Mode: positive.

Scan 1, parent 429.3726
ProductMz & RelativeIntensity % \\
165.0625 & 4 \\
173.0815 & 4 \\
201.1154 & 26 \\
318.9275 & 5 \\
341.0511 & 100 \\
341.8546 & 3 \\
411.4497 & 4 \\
Likely siloxane background ion. A better scan would help confirm this. It comes off at 3086 s.

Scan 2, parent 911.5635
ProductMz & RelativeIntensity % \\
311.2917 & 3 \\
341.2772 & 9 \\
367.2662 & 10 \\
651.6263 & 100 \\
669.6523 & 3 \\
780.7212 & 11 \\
Ion formula C49H84O13P+; adduct and structure open. A better scan would help confirm this. Much of the strong signal is not assigned to this ion. It comes off at 3087 s.

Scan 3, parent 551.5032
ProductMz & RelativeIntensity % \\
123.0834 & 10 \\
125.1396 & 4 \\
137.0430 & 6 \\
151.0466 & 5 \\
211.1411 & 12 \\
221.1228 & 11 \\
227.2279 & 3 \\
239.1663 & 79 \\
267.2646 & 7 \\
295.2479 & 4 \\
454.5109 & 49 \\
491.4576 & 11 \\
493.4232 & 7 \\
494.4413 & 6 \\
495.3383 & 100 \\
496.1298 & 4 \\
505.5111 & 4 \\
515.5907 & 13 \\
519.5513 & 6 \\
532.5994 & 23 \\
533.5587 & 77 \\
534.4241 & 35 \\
Ion formula C35H67O4+; adduct and structure open. A better scan would help confirm this. It comes off at 3014 s.

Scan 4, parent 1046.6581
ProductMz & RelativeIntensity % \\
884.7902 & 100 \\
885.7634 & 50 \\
Ion formula C52H97NNaO18+; adduct and structure open. A better scan would help confirm this. It comes off at 3058 s.

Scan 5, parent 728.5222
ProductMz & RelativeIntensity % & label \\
184.0212 & 100 & C5H7NNaO5+ \\
544.5096 & 6 &  \\
667.6920 & 5 &  \\
668.5272 & 43 &  \\
669.5150 & 14 &  \\
Tentative composition C38H76NNaO8P+. Another ion of the same compound would help confirm this. It comes off at 3034 s.

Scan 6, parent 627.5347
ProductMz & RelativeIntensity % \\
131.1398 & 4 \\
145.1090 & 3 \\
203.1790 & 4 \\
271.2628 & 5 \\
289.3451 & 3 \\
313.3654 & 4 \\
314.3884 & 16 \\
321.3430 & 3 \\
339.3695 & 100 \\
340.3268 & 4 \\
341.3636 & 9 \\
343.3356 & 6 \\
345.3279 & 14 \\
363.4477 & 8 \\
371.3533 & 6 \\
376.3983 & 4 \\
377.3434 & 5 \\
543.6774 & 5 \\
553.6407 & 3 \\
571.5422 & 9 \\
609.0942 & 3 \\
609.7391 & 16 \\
Tentative composition C41H71O4+. A better scan would help confirm this. Much of the strong signal is not assigned to this ion. It comes off at 3063 s.

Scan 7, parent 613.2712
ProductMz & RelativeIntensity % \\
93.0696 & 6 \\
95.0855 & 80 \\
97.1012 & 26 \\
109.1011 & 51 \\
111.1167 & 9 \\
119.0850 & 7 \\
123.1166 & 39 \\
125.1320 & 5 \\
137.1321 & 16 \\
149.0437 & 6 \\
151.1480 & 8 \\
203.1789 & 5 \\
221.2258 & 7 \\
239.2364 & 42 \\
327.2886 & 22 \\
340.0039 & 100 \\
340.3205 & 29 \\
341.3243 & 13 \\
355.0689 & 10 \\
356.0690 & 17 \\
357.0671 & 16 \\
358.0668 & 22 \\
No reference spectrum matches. Formula: undetermined. Small ions: 151.1480 C11H19+, 137.1321 C10H17+, 125.1320 C9H17+, 123.1166 C9H15+, 119.0850 C9H11+, 111.1167 C8H15+, 109.1011 C8H13+, 97.1012 C7H13+, 95.0855 C7H11+, 93.0696 C7H9+. It comes off at 2981 s.

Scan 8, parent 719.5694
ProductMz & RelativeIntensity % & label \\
184.0621 & 100 & C11H8N2O+• \\
184.7831 & 4 &  \\
379.3119 & 8 &  \\
701.6782 & 26 &  \\
Ion C39H80N2O7P+, likely [M+H]+ of C39H79N2O7P; structure open. A better scan would help confirm this. It comes off at 3026 s.

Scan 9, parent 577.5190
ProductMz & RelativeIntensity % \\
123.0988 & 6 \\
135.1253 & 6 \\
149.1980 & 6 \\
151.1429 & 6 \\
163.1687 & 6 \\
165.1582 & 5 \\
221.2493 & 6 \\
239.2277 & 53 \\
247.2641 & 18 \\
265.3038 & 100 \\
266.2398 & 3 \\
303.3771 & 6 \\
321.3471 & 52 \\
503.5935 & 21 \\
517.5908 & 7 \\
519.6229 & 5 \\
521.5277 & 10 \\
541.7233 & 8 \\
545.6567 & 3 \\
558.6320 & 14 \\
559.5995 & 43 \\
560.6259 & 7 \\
Ion formula C37H69O4+; adduct and structure open. A better scan would help confirm this. It comes off at 3024 s.

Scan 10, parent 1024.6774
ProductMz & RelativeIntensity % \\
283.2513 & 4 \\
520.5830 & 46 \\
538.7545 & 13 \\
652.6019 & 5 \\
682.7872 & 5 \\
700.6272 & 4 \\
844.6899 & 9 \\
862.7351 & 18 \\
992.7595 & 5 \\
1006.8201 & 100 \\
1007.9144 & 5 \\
Tentative composition C52H98NO18+. Another ion of the same compound would help confirm this. Much of the strong signal is not assigned to this ion. It comes off at 3051 s.

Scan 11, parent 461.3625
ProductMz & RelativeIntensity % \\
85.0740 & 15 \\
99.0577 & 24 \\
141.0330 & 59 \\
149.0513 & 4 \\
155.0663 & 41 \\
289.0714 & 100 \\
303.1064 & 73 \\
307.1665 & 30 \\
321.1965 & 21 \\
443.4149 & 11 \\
Tentative composition C29H49O4+. A better scan would help confirm this. Much of the strong signal is not assigned to this ion. It comes off at 3033 s.

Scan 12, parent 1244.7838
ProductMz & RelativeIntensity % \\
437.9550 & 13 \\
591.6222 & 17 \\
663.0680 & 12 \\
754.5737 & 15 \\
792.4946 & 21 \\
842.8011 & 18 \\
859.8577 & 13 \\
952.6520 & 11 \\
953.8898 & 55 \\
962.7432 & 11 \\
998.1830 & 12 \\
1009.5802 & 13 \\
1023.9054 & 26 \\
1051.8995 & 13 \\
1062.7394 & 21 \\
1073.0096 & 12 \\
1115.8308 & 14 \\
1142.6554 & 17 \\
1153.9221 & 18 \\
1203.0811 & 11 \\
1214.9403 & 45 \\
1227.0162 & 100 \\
Tentative composition C60H114N3O23+. Another ion of the same compound would help confirm this. Much of the strong signal is not assigned to this ion. It comes off at 2984 s.

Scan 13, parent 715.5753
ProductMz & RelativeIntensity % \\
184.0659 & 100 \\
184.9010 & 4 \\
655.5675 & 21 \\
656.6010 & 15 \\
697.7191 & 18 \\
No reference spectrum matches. Tentative formulas, best first: C40H80N2O6P+ (65% of fragment height). It comes off at 3062 s.

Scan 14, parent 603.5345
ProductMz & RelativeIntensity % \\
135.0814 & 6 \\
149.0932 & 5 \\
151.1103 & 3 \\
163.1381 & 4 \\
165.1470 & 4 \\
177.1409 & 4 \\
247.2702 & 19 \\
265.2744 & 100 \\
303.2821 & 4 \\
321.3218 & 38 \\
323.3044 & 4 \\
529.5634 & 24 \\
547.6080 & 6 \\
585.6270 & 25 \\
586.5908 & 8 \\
Ion formula C39H71O4+; adduct and structure open. A better scan would help confirm this. It comes off at 3071 s.

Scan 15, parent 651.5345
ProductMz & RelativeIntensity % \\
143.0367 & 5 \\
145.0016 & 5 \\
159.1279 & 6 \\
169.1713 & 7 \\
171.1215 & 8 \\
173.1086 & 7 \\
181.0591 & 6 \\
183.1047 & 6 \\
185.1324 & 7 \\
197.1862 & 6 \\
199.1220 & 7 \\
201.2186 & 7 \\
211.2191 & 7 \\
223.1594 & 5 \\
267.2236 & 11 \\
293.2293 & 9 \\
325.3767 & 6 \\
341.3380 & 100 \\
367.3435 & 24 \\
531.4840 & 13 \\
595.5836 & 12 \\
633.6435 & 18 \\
Ion formula C43H71O4+; adduct and structure open. A better scan would help confirm this. Much of the strong signal is not assigned to this ion. It comes off at 3080 s.

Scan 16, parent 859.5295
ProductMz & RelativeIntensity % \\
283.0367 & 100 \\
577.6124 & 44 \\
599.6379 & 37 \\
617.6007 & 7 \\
Ion C43H81NaO13P+, likely [M+Na]+ of C43H81O13P; structure open. Class: Glycerophospholipids. A better scan would help confirm this. It comes off at 3037 s.

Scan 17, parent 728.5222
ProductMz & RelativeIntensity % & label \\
184.0318 & 100 &  \\
184.7825 & 3 &  \\
544.5427 & 8 & C37H70NO+ (C3H5O7P lost) \\
545.5988 & 4 &  \\
667.5645 & 7 &  \\
668.5388 & 62 &  \\
669.5253 & 21 &  \\
710.7207 & 4 &  \\
Tentatively the lipid PC 32:3 (C40H74NO8P, [M+H]+). It comes off at 2968 s.

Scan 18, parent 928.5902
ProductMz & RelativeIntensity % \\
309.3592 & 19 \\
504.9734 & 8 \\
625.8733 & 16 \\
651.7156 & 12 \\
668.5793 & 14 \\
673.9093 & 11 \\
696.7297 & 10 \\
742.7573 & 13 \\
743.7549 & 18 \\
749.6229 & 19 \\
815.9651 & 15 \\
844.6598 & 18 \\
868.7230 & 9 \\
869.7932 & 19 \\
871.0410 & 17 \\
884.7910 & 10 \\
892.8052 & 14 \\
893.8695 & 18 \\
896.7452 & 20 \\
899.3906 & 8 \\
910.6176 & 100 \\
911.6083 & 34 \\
Tentative composition C49H87NO13P+. Much of the strong signal is not assigned to this ion. It comes off at 3081 s.

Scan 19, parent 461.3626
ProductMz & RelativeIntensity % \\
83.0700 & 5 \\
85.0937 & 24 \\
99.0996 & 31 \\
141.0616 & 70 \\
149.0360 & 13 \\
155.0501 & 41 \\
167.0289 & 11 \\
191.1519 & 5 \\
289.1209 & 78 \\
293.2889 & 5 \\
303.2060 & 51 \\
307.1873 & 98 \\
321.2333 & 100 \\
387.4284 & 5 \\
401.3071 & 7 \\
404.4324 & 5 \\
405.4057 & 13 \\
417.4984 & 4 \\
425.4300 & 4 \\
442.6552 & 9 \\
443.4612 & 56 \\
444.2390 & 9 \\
Ion formula C29H49O4+; adduct and structure open. A better scan would help confirm this. Much of the strong signal is not assigned to this ion. It comes off at 2975 s.

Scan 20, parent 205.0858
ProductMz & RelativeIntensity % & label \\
93.0698 & 27 & C7H9+ (C5H4O3 lost) \\
107.0854 & 49 & C8H11+ (C4H2O3 lost) \\
109.1011 & 34 &  \\
121.1009 & 72 & C9H13+ (C3O3 lost) \\
123.1171 & 28 &  \\
135.0804 & 60 & C9H11O+ (C3H2O2 lost) \\
135.1168 & 83 &  \\
145.1010 & 36 &  \\
149.0594 & 36 & C9H9O2+ (C3H4O lost) \\
149.0958 & 24 & C10H13O+ (C2O2 lost) \\
149.1324 & 87 &  \\
159.0802 & 31 & C11H11O+ (CH2O2 lost) \\
159.1168 & 42 &  \\
163.0756 & 18 & C10H11O2+ (C2H2O lost) \\
163.1116 & 47 &  \\
163.1481 & 26 &  \\
177.0910 & 46 & C11H13O2+ (CO lost) \\
177.1271 & 47 &  \\
187.0760 & 16 & C12H11O2+ (H2O lost) \\
187.1111 & 41 &  \\
187.1486 & 16 &  \\
205.0867 & 100 & precursor \\
Ion formula C12H13O3+; adduct and structure open. It comes off at 3029 s.

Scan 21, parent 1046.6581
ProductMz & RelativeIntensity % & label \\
509.1475 & 2 &  \\
527.1576 & 2 &  \\
722.5541 & 3 & C40H77NNaO8+ \\
884.6068 & 56 & C46H87NNaO13+ (C6H10O5 lost) \\
885.6103 & 15 &  \\
1046.6598 & 100 & precursor \\
[M+Na]+ of C52H97NO18; a weak lead is iGb3Cer d18:1/16:0, CCCCCCCCCCCCCC=CC(O)C(COC1OC(CO)C(OC2OC(CO)C(O)C(OC3OC(CO)C(O)C(O)C3O)C2O)C(O)C1O)NC(=O)CCCCCCCCCCCCCCC or something close to it. Class: Sphingolipids. It comes off at 3057 s.
Possible structures for C52H97NO18 [M+Na]+ (probability): iGb3Cer d18:1/16:0, CCCCCCCCCCCCCC=CC(O)C(COC1OC(CO)C(OC2OC(CO)C(O)C(OC3OC(CO)C(O)C(O)C3O)C2O)C(O)C1O)NC(=O)CCCCCCCCCCCCCCC: 0.07; CCCCCCCCCCCCCC=CC(O)C(COC1OC(CO)C(OC2OC(CO)C(OC3OC(CO)C(O)C(O)C3O)C(O)C2O)C(O)C1O)NC(=O)CCCCCCCCCCCCCCC: 0.07; CCCCCCCCCCCCC=CC(O)C(COC1OC(CO)C(OC2OC(CO)C(OC3OC(CO)C(O)C(O)C3O)C(O)C2O)C(O)C1O)NC(=O)CCCCCCCCCCCCCCCC: 0.04; CCCCCCCCCCCCCCC=CC(O)C(COC1OC(CO)C(OC2OC(CO)C(OC3OC(CO)C(O)C(O)C3O)C(O)C2O)C(O)C1O)NC(=O)CCCCCCCCCCCCCC: 0.03; none of these: 0.79

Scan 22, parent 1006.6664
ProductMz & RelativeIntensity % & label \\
252.2684 & 13 & C17H34N+ \\
264.2685 & 100 & C18H34N+ \\
265.2719 & 9 &  \\
282.2791 & 15 & C18H36NO+ \\
490.4979 & 3 &  \\
502.4981 & 5 & C34H64NO+ \\
504.5137 & 7 & C34H66NO+ \\
520.5082 & 11 &  \\
[M+H-H2O]+ of C52H97NO18; a weak lead is iGb3Cer d18:1/16:0, CCCCCCCCCCCCCC=CC(O)C(COC1OC(CO)C(OC2OC(CO)C(O)C(OC3OC(CO)C(O)C(O)C3O)C2O)C(O)C1O)NC(=O)CCCCCCCCCCCCCCC or something close to it. Class: Sphingolipids. It comes off at 3063 s.
Possible structures for C52H97NO18 [M+H-H2O]+ (probability): CCCCCCCCCCCCCC=CC(O)C(COC1OC(CO)C(OC2OC(CO)C(OC3OC(CO)C(O)C(O)C3O)C(O)C2O)C(O)C1O)NC(=O)CCCCCCCCCCCCCCC: 0.24; iGb3Cer d18:1/16:0, CCCCCCCCCCCCCC=CC(O)C(COC1OC(CO)C(OC2OC(CO)C(O)C(OC3OC(CO)C(O)C(O)C3O)C2O)C(O)C1O)NC(=O)CCCCCCCCCCCCCCC: 0.06; CCCCCCCCCCCCCC=CC(O)C(COC1OC(COC2OC(COC3OC(CO)C(O)C(O)C3O)C(O)C(O)C2O)C(O)C(O)C1O)NC(=O)CCCCCCCCCCCCCCC: 0.04; none of these: 0.66

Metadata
Source: Homo sapiens
Mass spectrometer: LTQ Orbitrap Velos
Preparation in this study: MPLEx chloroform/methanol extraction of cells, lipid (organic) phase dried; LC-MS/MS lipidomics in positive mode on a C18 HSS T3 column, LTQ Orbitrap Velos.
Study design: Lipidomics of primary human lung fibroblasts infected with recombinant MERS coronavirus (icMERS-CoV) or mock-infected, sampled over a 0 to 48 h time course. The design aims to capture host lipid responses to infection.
Sample: material: primary lung fibroblasts; method: lipidomics LC-MS/MS, HSST3 column, positive mode; treatment: mock infection (control); time: 36 h
Title: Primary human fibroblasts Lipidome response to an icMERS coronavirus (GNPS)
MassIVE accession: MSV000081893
